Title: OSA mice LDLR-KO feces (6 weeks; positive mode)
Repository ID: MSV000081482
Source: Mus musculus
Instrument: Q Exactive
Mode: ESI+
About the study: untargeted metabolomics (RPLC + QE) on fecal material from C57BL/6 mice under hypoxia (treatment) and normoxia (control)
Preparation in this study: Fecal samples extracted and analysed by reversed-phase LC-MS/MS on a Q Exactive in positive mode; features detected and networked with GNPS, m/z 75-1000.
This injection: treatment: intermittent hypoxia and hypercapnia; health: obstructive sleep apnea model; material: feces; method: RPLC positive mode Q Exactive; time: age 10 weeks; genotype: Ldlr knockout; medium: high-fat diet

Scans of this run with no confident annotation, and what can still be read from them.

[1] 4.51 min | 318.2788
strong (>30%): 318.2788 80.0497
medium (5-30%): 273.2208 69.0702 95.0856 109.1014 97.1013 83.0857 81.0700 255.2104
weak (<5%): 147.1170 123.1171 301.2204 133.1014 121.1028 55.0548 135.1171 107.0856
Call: Ion formula probably C21H36NO+. Confidence 0.55.
Assigned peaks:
55.0548 C4H7+
69.0702 C5H9+
80.0497 C5H6N+
81.0700 C6H9+
83.0857 C6H11+
95.0856 C7H11+
97.1013 C7H13+
107.0856 C8H11+
109.1014 C8H13+
123.1171 C9H15+
133.1014 C10H13+
135.1171 C10H15+
147.1170 C11H15+
255.2104 C19H27+
273.2208 C19H29O+
318.2788 precursor

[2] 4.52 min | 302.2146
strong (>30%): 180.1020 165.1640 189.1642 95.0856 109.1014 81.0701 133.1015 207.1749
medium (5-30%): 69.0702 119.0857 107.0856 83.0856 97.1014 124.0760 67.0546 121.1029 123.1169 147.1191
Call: Ion formula probably C16H32NO2S+. A better scan would help confirm this. Confidence 0.77.
Assigned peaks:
67.0546 C5H7+
69.0702 C5H9+
81.0701 C6H9+
83.0856 C6H11+
95.0856 C7H11+
97.1014 C7H13+
107.0856 C8H11+
109.1014 C8H13+
119.0857 C9H11+
123.1169 C9H15+
124.0760 C7H10NO+
133.1015 C10H13+
147.1191 C8H19S+
165.1640 C12H21+
189.1642 C14H21+
207.1749 C14H23O+

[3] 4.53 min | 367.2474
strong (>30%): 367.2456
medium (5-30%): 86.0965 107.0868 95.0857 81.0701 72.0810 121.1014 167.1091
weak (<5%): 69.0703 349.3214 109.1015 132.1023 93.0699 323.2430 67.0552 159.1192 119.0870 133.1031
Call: Fragments with one fitting formula: 109.1015 C8H13+, 107.0868 C8H11+, 95.0857 C7H11+, 93.0699 C7H9+, 86.0965 C5H12N+, 81.0701 C6H9+, 72.0810 C4H10N+, 69.0703 C5H9+, 67.0552 C5H7+.
